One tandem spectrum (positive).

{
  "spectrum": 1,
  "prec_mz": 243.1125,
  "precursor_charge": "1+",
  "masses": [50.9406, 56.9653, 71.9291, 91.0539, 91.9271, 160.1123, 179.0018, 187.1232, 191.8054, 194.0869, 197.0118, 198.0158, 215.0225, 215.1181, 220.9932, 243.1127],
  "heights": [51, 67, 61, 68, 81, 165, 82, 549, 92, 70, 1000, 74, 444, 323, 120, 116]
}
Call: Ion formula probably C14H15N2O2+. Some main peaks are unassigned, so the spectrum may be mixed. RT = 231 s

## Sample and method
Source: Homo sapiens
Acquired on: Q Exactive
This injection: dose: dilution factor 1; extract: 80% ethanol; method: Kinetex 2.6 um C18; material: serum (NIST SRM 1950)
Title: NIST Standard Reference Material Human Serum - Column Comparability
